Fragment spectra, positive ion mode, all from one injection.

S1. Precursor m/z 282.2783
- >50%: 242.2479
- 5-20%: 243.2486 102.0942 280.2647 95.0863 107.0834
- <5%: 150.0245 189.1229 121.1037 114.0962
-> Candidate ion formulas, none certain: C18H36NO+, score 0.09. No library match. Retention time: 396 s.

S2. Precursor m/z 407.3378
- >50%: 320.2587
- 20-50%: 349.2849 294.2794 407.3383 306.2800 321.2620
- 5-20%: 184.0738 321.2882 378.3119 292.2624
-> Candidate ion formulas, none certain: C23H43N4O2+, score 0.25. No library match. Retention time: 400 s.

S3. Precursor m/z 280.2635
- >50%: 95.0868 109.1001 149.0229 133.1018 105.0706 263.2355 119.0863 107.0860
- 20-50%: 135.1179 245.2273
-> Mass differences fit H2O + NH3 to 245.2273. Ion formula C18H34NO+; adduct and structure open. Retention time: 406 s.

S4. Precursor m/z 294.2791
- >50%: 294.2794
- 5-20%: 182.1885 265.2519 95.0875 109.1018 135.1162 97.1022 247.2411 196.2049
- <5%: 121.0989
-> Fragments with one fitting formula: 135.1162 C10H15+, 109.1018 C8H13+. No formula scored well. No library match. Retention time: 415 s.

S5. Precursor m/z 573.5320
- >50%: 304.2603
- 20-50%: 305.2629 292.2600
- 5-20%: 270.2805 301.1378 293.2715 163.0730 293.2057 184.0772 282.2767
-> Likely formula C35H70N2O2 ([M+Na]+, ion C35H70N2NaO2+). Another ion of the same compound would help confirm this. Estimated probability 0.83. Retention time: 436 s.

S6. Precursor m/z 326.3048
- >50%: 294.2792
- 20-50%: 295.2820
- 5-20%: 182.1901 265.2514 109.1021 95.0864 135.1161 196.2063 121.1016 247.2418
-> Mass differences fit CH4O to 294.2792. Likely formula C20H39NO2 ([M+H]+, ion C20H40NO2+). Estimated probability 0.78. Retention time: 442 s.

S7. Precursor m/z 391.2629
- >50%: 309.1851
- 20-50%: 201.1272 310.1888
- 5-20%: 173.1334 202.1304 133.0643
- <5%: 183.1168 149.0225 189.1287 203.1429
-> Likely formula C27H34O2 ([M+H]+, ion C27H35O2+). Estimated probability 0.76. Retention time: 445 s.
Structure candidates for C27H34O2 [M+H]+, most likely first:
- Cc1cc(Cc2cc(C)cc(C3CCCCC3)c2O)c(O)c(C2C=CCCC2)c1 (in silico): 0.09
- CC1=CC(=Cc2cc(C)c(O)c(C3CCCCC3)c2)C=C(C2CCCCC2)C1=O: 0.03
- none of these: 0.88

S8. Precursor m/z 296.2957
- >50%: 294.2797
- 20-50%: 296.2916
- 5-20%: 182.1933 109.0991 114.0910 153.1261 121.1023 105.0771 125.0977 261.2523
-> Candidate ion formulas, none certain: C19H38NO+, score 0.23. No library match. Retention time: 451 s.

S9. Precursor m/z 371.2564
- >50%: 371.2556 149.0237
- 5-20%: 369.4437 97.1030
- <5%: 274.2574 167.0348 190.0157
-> Candidate ion formulas, none certain: C24H35O3+, score 0.15. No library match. Retention time: 461 s.

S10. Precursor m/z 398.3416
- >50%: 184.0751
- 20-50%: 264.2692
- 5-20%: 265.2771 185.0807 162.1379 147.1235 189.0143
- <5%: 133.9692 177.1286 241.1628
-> Candidate ion formulas, none certain: C27H44NO+, score 0.82. The first would be C27H43NO as [M+H]+. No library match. Retention time: 464 s.

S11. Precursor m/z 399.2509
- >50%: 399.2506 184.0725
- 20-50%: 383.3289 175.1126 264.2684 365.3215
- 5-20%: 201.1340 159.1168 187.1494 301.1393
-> Fragments with one fitting formula: 159.1168 C12H15+. No formula scored well. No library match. Retention time: 478 s.

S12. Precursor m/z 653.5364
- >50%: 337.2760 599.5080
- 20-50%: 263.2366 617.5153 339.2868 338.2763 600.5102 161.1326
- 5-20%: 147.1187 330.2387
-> Mass differences fit 2 H2O to 617.5153. Fragments with one fitting formula: 161.1326 C12H17+. No formula scored well. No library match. Retention time: 491 s.

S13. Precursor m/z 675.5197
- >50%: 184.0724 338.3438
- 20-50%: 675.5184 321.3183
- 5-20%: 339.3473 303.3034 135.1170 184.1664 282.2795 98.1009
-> Fragments with one fitting formula: 135.1170 C10H15+. No formula scored well. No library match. Retention time: 493 s.

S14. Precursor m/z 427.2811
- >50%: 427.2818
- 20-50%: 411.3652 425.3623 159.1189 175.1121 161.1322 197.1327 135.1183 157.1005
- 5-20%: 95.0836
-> Fragments with one fitting formula: 161.1322 C12H17+, 157.1005 C12H13+. No formula scored well. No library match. Retention time: 502 s.

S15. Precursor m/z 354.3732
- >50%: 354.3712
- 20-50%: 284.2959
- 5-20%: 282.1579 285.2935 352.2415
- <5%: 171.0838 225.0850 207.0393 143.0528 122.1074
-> Ion formula probably C23H48NO+. Estimated probability 0.73. Retention time: 507 s.

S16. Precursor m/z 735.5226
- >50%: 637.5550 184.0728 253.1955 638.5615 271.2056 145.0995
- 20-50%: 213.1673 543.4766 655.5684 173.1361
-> No formula scored well. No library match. Retention time: 519 s.

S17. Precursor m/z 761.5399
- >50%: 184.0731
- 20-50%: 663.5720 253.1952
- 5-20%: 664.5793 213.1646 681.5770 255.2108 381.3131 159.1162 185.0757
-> Fragments with one fitting formula: 159.1162 C12H15+. No formula scored well. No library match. Retention time: 523 s.

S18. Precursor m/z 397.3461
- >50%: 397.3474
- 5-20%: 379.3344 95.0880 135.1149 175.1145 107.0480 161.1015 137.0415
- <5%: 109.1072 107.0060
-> Likely formula C28H44O ([M+H]+, ion C28H45O+). Retention time: 551 s.

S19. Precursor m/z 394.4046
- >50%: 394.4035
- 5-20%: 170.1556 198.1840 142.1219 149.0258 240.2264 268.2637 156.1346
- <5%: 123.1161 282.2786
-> Ion formula probably C26H52NO+. Retention time: 557 s.

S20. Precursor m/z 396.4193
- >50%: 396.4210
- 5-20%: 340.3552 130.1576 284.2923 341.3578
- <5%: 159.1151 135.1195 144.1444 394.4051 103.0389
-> Ion formula probably C26H54NO+. The call may need more than this one scan. Retention time: 559 s.

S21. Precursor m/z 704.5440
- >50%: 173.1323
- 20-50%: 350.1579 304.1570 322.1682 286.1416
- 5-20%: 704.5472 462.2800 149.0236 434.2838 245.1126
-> Fragments with one fitting formula: 173.1323 C13H17+. No formula scored well. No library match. Retention time: 575 s.

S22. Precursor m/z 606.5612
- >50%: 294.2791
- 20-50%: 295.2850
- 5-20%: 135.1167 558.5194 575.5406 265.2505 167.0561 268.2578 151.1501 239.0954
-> Fragments with one fitting formula: 167.0561 C6H7N4O2+, 135.1167 C10H15+. Candidate ion formulas, none certain: C42H72NO+, score 0.46. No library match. Retention time: 582 s.

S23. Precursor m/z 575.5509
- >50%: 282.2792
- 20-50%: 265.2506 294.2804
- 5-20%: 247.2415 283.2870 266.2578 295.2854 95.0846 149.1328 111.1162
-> [M+H]+ of C37H70N2O2; a weak lead is N-[[[(E)-octadec-9-enoyl]amino]methyl]octadec-9-enamide, CCCCCCCCC=CCCCCCCCC(=O)NCNC(=O)CCCCCCCC=CCCCCCCCC or something close to it. Estimated probability 0.51. Retention time: 588 s.
Structure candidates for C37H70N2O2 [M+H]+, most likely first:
- N-[[[(E)-octadec-9-enoyl]amino]methyl]octadec-9-enamide, CCCCCCCCC=CCCCCCCCC(=O)NCNC(=O)CCCCCCCC=CCCCCCCCC: 0.43
- none of these: 0.57

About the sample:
Organism listed for the study: Chordata
Mass spectrometer: maXis
Run details: animal group: fish; material: feces (bile acid extract); health: no disease reported; extract: methanol (100%); method: C18 reverse phase, ESI positive, maXis Impact HD
Title: TEST Bile Acids
